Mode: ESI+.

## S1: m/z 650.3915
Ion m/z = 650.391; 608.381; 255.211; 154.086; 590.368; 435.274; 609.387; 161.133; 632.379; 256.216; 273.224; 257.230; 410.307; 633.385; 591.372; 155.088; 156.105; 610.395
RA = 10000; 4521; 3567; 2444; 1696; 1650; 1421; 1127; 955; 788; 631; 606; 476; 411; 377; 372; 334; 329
assignment = C35H56NO10+ precursor; C33H54NO9+; C19H27+; C8H12NO2+; C33H52NO8+; C25H39O6+; -; C12H17+; C35H54NO9+; -; C19H29O+; C19H29+; C27H40NO2+; -; -; -; -; -
Best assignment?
Tentative composition C35H56NO10+. (p = 0.74). It comes off at 4.5 min.

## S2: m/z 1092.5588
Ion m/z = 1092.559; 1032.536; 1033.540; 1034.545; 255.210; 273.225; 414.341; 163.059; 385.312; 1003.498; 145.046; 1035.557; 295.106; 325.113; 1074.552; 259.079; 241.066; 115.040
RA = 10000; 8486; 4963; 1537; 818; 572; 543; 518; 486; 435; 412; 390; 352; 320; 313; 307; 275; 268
assignment = C52H86NO23+ precursor; C50H82NO21+; -; -; C19H27+; C19H29O+; C27H44NO2+; C6H11O5+; C26H41O2+; C52H75O19+; -; -; C11H19O9+; -; -; -; -; -
Which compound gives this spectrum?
Tentative composition C52H86NO23+. (p = 0.53). It comes off at 4.5 min.
Possible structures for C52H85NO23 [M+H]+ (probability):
CC(=O)OC1CC(C)CNC12OC1CC3C4CCC5CC(OC6OC(CO)C(OC7OC(CO)C(O)C(OC8OCC(O)C(O)C8O)C7OC7OC(CO)C(O)C(O)C7O)C(O)C6O)CCC5(C)C4CCC3(C)C1C2C 40%
not listed 60%

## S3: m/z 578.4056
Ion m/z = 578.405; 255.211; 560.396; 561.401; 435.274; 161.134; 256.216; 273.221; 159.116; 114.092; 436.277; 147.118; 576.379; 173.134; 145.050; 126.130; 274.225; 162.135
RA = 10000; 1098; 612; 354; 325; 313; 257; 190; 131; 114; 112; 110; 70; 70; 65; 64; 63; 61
assignment = C33H56NO7+ precursor; C19H27+; C33H54NO6+; -; C25H39O6+; C12H17+; -; C19H29O+; C12H15+; C6H12NO+; -; C11H15+; -; C13H17+; C6H9O4+; C8H16N+; -; -
Which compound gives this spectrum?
Likely CC1CCC2(NC1)OC1CC3C4CCC5CC(OC6OC(CO)C(O)C(O)C6O)CCC5(C)C4CCC3(C)C1C2C or a close isomer (C33H55NO7, [M+H]+). (p = 0.71). It comes off at 4.5 min.
Possible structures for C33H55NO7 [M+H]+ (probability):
CC1CCC2(NC1)OC1CC3C4CCC5CC(OC6OC(CO)C(O)C(O)C6O)CCC5(C)C4CCC3(C)C1C2C 71%
not listed 29%

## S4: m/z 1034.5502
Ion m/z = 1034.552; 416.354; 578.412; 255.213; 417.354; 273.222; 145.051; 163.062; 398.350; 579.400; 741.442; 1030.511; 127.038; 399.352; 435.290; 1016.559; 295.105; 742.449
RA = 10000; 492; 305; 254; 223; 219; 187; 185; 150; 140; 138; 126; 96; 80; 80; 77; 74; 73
assignment = C50H84NO21+ precursor; C27H46NO2+; C33H56NO7+; C19H27+; C31H45+; C19H29O+; C6H9O4+; C6H11O5+; -; -; C39H65O13+; -; -; -; C29H39O3+; -; C11H19O9+; C38H64NO13+
Which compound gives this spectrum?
Likely Tomatine, CC1CCC2(NC1)OC1CC3C4CCC5CC(OC6OC(CO)C(OC7OC(CO)C(O)C(OC8OCC(O)C(O)C8O)C7OC7OC(CO)C(O)C(O)C7O)C(O)C6O)CCC5(C)C4CCC3(C)C1C2C or a close isomer (C50H83NO21, [M+H]+). Class: Steroids and steroid derivatives. This scan alone may not settle the call. (p = 0.86). It comes off at 4.6 min.
Possible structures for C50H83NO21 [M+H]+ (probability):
Tomatine, CC1CCC2(NC1)OC1CC3C4CCC5CC(OC6OC(CO)C(OC7OC(CO)C(O)C(OC8OCC(O)C(O)C8O)C7OC7OC(CO)C(O)C(O)C7O)C(O)C6O)CCC5(C)C4CCC3(C)C1C2C 40%
CC1CCC2(NC1)OC1CC3C4CCC5CC(OC6OC(CO)C(OC7OC(CO)C(OC8OCC(O)C(O)C8O)C(O)C7OC7OC(CO)C(O)C(O)C7O)C(O)C6O)CCC5(C)C4CCC3(C)C1C2C 6%
CC1CCC2(NC1)OC1CC3C4CCC5CC(OC6OC(CO)C(OC7OC(CO)C(O)C(OC8OCC(O)C(O)C8O)C7O)C(O)C6OC6OC(CO)C(O)C(O)C6O)CCC5(C)C4CCC3(C)C1C2C 4%
CC1CCC2(NC1)OC1CC3C4CCC5CC(OC6OC(CO)C(OC7OC(CO)C(O)C(OC8OCC(O)C(O)C8OC8OC(CO)C(O)C(O)C8O)C7O)C(O)C6O)CCC5(C)C4CCC3(C)C1C2C 3%
not listed 47%

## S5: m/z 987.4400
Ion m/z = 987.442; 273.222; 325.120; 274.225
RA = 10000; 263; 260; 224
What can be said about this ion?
Tentative composition C45H72NaO22+. This scan alone may not settle the call. (p = 0.70). It comes off at 5.0 min.

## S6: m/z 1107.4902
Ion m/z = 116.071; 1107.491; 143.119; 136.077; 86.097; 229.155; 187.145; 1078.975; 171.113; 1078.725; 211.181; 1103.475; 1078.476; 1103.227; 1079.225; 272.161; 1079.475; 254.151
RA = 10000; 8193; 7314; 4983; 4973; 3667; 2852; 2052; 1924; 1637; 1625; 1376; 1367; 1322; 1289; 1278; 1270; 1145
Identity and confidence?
Low-mass fragments fit 116.071 C5H10NO2+, 86.097 C5H12N+. It comes off at 5.3 min.

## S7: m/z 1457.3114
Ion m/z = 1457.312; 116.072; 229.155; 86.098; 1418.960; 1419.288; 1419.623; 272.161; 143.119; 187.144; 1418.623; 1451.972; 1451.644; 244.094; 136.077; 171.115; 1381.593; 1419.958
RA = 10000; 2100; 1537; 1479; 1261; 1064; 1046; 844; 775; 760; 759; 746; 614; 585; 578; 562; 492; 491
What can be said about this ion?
Low-mass fragments fit 116.072 C5H10NO2+, 86.098 C5H12N+. It comes off at 5.3 min.

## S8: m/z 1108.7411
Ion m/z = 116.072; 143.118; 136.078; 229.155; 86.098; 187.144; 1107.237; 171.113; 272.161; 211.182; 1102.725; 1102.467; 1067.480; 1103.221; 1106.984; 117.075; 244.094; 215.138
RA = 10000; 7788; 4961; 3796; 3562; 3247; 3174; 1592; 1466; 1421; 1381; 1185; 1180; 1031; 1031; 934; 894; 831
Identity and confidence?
Low-mass fragments fit 116.072 C5H10NO2+, 86.098 C5H12N+. It comes off at 5.3 min.

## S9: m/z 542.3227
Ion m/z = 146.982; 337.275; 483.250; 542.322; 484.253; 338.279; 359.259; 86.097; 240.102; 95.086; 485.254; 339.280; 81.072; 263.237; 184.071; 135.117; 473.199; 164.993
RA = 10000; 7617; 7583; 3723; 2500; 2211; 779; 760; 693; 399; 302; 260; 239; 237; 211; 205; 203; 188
assignment = C2H5NaO4P+; -; C23H41NaO7P+; C26H50NNaO7P+ precursor; -; -; -; C5H12N+; -; -; -; -; -; -; -; -; -; -
Identity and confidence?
Ion C26H50NNaO7P+, likely [M+Na]+ of C26H50NO7P; structure open. Class: Glycerophospholipids. (p = 1.00). It comes off at 6.7 min.

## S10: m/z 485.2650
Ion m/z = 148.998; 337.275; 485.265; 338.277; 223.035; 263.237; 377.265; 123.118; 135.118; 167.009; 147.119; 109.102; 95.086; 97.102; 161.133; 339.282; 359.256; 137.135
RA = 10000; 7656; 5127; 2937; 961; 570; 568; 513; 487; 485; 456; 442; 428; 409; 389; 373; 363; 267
assignment = C2H7NaO4P+; -; C23H43NaO7P+ precursor; -; -; -; C21H38NaO4+; C9H15+; C10H15+; C2H9NaO5P+; C11H15+; C8H13+; C7H11+; C7H13+; -; -; -; -
Which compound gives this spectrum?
Tentatively CCCCCC=CCC=CCCCCCCCC(=O)OCC(O)COP(=O)(O)OCC or a related isomer (C23H43O7P, [M+Na]+). Class: Glycerophospholipids. (p = 0.52). It comes off at 7.4 min.
Possible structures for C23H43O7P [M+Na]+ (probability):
CCCCCC=CCC=CCCCCCCCC(=O)OCC(O)COP(=O)(O)OCC 35%
CCCCCC=CCC=CCCCCCCCC(=O)OCC(O)COP(=O)(OC)OC (in silico) 7%
not listed 58%

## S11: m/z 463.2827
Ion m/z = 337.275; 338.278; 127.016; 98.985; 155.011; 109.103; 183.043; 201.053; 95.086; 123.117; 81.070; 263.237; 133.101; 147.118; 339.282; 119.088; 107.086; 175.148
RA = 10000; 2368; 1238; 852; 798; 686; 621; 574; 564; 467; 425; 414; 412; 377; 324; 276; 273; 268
assignment = C21H37O3+; -; C2H8O4P+; H4O4P+; C3H8O5P+; C8H13+; C5H12O5P+; C5H14O6P+; C7H11+; C9H15+; C6H9+; C18H31O+; C10H13+; -; -; -; -; -
What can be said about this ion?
Tentatively CCCCCC=CCC=CCCCCCCCC(=O)OCC(O)COP(=O)(O)OCC or a related isomer (C23H43O7P, [M+H]+). (p = 0.53). It comes off at 7.4 min.
Possible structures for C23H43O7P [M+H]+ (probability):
CCCCCC=CCC=CCCCCCCCC(=O)OCC(O)COP(=O)(O)OCC 41%
CCCCCC=CCC=CCCCCCCCC(=O)OC(CO)COP(=O)(O)OCC (in silico) 5%
not listed 54%

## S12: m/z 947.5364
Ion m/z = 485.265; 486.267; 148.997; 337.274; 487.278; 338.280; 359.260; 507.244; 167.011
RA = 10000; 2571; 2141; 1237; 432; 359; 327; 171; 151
assignment = -; -; C2H7NaO4P+; -; -; -; -; -; -
Annotation?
Tentative composition C46H86NaO14P2+. (p = 0.85). It comes off at 7.4 min.

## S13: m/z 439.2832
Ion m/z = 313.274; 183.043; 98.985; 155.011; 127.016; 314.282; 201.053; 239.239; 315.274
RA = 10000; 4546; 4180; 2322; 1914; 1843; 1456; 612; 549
assignment = C19H37O3+; C5H12O5P+; H4O4P+; C3H8O5P+; C2H8O4P+; -; C5H14O6P+; C16H31O+; -
Best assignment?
Tentatively CCCCCCCCCCCCCCCC(=O)OCC(O)COP(=O)(O)OCC or a related isomer (C21H43O7P, [M+H]+). Class: Glycerophospholipids. (p = 0.69). It comes off at 7.8 min.
Possible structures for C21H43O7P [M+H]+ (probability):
CCCCCCCCCCCCCCCC(=O)OCC(O)COP(=O)(O)OCC 69%
CCCCCCCCCCCCCCCC(=O)OCC(O)COP(=O)(OC)OC 7%
not listed 24%

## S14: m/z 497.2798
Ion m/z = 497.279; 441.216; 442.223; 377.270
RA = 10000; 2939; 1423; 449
assignment = C28H43NaO4P+ precursor; C24H35NaO4P+; -; -
Annotation?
Ion C28H43NaO4P+, likely [M+Na]+ of C28H43O4P; structure open. Another ion of the same compound would help confirm this. (p = 0.84). It comes off at 8.2 min.

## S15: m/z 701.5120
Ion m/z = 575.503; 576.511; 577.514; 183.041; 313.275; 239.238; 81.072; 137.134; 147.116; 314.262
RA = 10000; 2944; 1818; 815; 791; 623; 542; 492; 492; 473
assignment = -; -; -; C5H12O5P+; C19H37O3+; C16H31O+; -; C10H17+; -; -
What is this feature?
Ion C39H74O8P+, likely [M+H]+ of C39H73O8P; structure open. (p = 0.97). It comes off at 9.3 min.
Possible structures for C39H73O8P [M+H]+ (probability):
1-palmitoyl-2-linoleoyl-glycero-3-phosphoethanol, CCCCCC=CCC=CCCCCCCCC(=O)OC(COC(=O)CCCCCCCCCCCCCCC)COP(=O)(O)OCC 30%
CCCCCC=CCC=CCCCCCCCC(=O)OCC(COP(=O)(O)OCC)OC(=O)CCCCCCCCCCCCCCC 13%
CCCCCC=CCC=CCCCCCCCC(=O)OC(COC(=O)C(C)CCCCCCCCCCCCC)COP(=O)(O)OCC 3%
not listed 54%

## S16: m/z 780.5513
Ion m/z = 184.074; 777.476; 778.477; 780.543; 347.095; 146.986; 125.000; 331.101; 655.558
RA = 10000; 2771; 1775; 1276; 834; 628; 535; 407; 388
assignment = -; -; -; -; -; C4H4O4P+; -; -; -
Best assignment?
Tentative composition C42H80NNaO8P+. Another ion of the same compound would help confirm this. (p = 0.76). It comes off at 9.4 min.

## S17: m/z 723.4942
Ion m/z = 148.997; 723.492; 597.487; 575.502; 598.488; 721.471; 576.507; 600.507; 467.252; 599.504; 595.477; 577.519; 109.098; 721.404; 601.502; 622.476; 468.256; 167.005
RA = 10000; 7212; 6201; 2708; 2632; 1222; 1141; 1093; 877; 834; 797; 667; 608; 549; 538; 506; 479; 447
assignment = C2H7NaO4P+; C39H73NaO8P+ precursor; -; -; -; -; -; -; C23H41NaO6P+; C37H68NaO4+; -; -; -; -; -; -; -; -
Best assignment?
Tentatively CCCCCC=CCC=CCCCCCCCC(=O)OCC(COP(=O)(O)OCC)OC(=O)CCCCCCCCCCCCCCC or a related isomer (C39H73O8P, [M+Na]+). Class: Glycerophospholipids. (p = 0.53). It comes off at 9.8 min.
Possible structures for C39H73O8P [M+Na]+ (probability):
1-palmitoyl-2-linoleoyl-glycero-3-phosphoethanol, CCCCCC=CCC=CCCCCCCCC(=O)OC(COC(=O)CCCCCCCCCCCCCCC)COP(=O)(O)OCC 30%
CCCCCC=CCC=CCCCCCCCC(=O)OCC(COP(=O)(O)OCC)OC(=O)CCCCCCCCCCCCCCC 20%
CCCCCC=CCC=CCCCCCCCC(=O)OC(COC(=O)C(C)CCCCCCCCCCCCC)COP(=O)(O)OCC 4%
not listed 46%

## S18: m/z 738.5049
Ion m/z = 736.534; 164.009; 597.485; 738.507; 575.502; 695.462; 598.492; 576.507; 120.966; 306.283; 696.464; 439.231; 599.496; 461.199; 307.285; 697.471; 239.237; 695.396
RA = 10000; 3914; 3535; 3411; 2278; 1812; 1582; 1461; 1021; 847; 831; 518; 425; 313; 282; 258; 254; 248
assignment = -; C2H8NNaO4P+; C37H66NaO4+; C39H74NNaO8P+ precursor; -; C37H69NaO8P+; -; -; -; C20H36NO+; -; -; -; -; -; -; -; -
Which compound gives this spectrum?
Tentative composition C39H74NNaO8P+. (p = 0.79). It comes off at 9.9 min.

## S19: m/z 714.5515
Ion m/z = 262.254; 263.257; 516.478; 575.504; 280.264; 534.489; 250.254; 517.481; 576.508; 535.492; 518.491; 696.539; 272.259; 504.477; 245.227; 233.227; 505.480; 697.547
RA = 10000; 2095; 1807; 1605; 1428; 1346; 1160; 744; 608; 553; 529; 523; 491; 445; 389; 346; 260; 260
assignment = C18H32N+; -; C34H62NO2+; C37H67O4+; C18H34NO+; C34H64NO3+; C17H32N+; -; -; -; C34H64NO2+; C40H74NO8+; C16H34NO2+; C33H62NO2+; -; -; -; -
What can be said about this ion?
A weak lead: HexCer 34:2;O3, C40H75NO9, [M+H]+. (p = 0.53). It comes off at 9.9 min.

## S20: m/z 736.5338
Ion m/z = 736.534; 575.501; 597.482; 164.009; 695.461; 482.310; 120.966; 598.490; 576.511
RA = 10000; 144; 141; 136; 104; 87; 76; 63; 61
assignment = C40H75NNaO9+ precursor; -; C37H66NaO4+; -; -; -; -; -; -
Identity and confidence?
A weak lead: HexCer 34:2;O3, C40H75NO9, [M+Na]+. Another ion of the same compound would help confirm this. (p = 0.92). It comes off at 9.9 min.

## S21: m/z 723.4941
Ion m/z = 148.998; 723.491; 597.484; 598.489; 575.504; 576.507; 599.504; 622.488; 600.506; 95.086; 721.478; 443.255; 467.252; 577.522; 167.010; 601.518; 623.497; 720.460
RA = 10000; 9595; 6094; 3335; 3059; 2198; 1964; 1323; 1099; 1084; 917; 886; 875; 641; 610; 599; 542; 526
assignment = C2H7NaO4P+; C39H73NaO8P+ precursor; -; -; -; -; C37H68NaO4+; -; -; C7H11+; -; -; C23H41NaO6P+; -; -; -; -; -
Annotation?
Tentatively CCCCCC=CCC=CCCCCCCCC(=O)OCC(COP(=O)(O)OCC)OC(=O)CCCCCCCCCCCCCCC or a related isomer (C39H73O8P, [M+Na]+). (p = 0.53). It comes off at 10.3 min.
Possible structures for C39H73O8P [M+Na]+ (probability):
1-palmitoyl-2-linoleoyl-glycero-3-phosphoethanol, CCCCCC=CCC=CCCCCCCCC(=O)OC(COC(=O)CCCCCCCCCCCCCCC)COP(=O)(O)OCC 30%
CCCCCC=CCC=CCCCCCCCC(=O)OCC(COP(=O)(O)OCC)OC(=O)CCCCCCCCCCCCCCC 20%
CCCCCC=CCC=CCCCCCCCC(=O)OC(COC(=O)C(C)CCCCCCCCCCCCC)COP(=O)(O)OCC 4%
not listed 46%

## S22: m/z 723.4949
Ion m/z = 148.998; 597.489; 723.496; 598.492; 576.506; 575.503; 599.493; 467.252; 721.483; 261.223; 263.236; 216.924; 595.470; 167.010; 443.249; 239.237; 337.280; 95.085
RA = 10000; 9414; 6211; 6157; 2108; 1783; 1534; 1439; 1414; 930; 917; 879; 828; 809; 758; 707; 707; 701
assignment = C2H7NaO4P+; -; C39H73NaO8P+ precursor; -; -; -; -; C23H41NaO6P+; -; C18H29O+; -; -; -; -; -; C16H31O+; -; C7H11+
What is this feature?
Tentatively CCCCCC=CCC=CCCCCCCCC(=O)OCC(COP(=O)(O)OCC)OC(=O)CCCCCCCCCCCCCCC or a related isomer (C39H73O8P, [M+Na]+). Class: Glycerophospholipids. (p = 0.53). It comes off at 10.9 min.
Possible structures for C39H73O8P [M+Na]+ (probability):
1-palmitoyl-2-linoleoyl-glycero-3-phosphoethanol, CCCCCC=CCC=CCCCCCCCC(=O)OC(COC(=O)CCCCCCCCCCCCCCC)COP(=O)(O)OCC 30%
CCCCCC=CCC=CCCCCCCCC(=O)OCC(COP(=O)(O)OCC)OC(=O)CCCCCCCCCCCCCCC 20%
CCCCCC=CCC=CCCCCCCCC(=O)OC(COC(=O)C(C)CCCCCCCCCCCCC)COP(=O)(O)OCC 4%
not listed 46%

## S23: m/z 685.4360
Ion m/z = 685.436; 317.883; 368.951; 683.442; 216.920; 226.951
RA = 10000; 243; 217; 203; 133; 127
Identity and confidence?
The ion is C42H63NaO4P+. Another ion of the same compound would help confirm this. It comes off at 11.7 min.

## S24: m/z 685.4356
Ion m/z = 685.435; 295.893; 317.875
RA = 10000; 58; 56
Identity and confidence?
The ion is C42H63NaO4P+. Another ion of the same compound would help confirm this. It comes off at 11.7 min.

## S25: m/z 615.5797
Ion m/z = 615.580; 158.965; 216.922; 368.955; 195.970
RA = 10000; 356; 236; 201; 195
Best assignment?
Reads as inorganic or metal-containing ion. This scan alone may not settle the call. (p = 0.78). It comes off at 11.8 min.

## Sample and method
Sample origin: Solanum lycopersicum
Instrument: maXis
Extract: ethanol-water (19:1)
Strain: cherry tomato
Organic: yes
Treatment: fresh
Setting: Grocery store
Material: tomato fruit
Method: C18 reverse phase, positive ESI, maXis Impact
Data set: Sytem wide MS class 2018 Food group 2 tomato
